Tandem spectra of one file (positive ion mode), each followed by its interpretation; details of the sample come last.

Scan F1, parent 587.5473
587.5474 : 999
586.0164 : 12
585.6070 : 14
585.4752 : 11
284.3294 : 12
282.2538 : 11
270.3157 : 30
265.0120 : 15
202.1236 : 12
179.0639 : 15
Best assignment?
Ion formula C36H72N2NaO2+; adduct and structure open. Another ion of the same compound would help confirm this. tR 11.4 min.

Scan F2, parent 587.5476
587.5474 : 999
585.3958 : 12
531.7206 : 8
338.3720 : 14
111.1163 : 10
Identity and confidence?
Ion formula C36H72N2NaO2+; adduct and structure open. Another ion of the same compound would help confirm this. tR 11.4 min.

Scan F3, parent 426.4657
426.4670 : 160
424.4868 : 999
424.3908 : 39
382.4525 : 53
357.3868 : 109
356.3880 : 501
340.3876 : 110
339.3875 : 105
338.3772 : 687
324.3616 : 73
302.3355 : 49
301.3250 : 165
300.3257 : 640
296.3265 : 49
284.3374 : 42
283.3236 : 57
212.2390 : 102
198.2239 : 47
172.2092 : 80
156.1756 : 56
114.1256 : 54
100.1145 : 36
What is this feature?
Ion formula probably C28H60NO+. This scan alone may not settle the call. (p = 0.82). tR 11.4 min.
Annotated peaks: 426.4670 C28H60NO+ (precursor); 356.3880 C23H50NO+ (loss of C5H10); 338.3772 C23H48N+ (loss of C5H12O); 324.3616 C22H46N+; 300.3257 C19H42NO+; 156.1756 C10H22N+

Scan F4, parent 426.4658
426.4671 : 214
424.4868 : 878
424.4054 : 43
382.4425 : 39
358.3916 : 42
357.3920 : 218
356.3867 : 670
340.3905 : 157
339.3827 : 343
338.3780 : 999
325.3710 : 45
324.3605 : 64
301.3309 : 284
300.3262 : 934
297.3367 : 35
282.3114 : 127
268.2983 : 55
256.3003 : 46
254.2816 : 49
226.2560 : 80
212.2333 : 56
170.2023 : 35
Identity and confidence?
Ion formula probably C28H60NO+. This scan alone may not settle the call. tR 11.5 min.

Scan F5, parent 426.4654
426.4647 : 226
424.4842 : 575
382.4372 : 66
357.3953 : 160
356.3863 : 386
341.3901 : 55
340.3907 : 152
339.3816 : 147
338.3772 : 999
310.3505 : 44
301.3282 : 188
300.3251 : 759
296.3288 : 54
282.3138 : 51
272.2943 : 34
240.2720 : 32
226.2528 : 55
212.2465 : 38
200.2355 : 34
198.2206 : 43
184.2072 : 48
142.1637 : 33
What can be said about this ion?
Ion formula probably C28H60NO+. This scan alone may not settle the call. (p = 0.82). tR 11.5 min.
Annotated peaks: 426.4647 C28H60NO+ (precursor); 338.3772 C23H48N+ (loss of C5H12O); 300.3251 C19H42NO+; 226.2528 C15H32N+; 184.2072 C12H26N+

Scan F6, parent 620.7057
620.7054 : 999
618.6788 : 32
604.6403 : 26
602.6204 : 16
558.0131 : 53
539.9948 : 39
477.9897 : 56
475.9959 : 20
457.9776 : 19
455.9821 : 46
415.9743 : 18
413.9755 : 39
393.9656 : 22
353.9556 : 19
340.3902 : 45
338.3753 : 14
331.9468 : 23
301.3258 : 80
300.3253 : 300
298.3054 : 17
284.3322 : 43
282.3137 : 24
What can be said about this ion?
Likely inorganic or metal-containing ion. This scan alone may not settle the call. (p = 0.77). tR 11.5 min.

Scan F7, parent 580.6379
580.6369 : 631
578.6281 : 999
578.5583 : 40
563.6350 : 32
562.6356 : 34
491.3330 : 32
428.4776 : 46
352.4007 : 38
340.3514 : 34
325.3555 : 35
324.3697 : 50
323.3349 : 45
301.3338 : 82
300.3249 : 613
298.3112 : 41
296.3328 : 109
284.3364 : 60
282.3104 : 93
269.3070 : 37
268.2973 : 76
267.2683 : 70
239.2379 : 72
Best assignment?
Ion formula probably C39H82NO+. This scan alone may not settle the call. tR 11.5 min.

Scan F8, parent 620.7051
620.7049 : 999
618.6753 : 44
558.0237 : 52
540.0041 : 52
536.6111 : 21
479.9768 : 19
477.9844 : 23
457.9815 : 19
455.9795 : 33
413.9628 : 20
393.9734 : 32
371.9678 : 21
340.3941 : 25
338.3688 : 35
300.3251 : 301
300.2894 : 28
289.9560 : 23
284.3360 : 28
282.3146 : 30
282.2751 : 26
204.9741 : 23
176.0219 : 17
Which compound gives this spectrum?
Likely inorganic or metal-containing ion. This scan alone may not settle the call. (p = 0.73). tR 11.5 min.

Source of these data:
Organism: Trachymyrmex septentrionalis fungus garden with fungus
Mass spectrometer: maXis
Run details: method: C18 reverse phase, ESI positive, maXis Q-TOF; material: fungus garden; strain: JKS1884; extract: dichloromethane-methanol 2:1
Data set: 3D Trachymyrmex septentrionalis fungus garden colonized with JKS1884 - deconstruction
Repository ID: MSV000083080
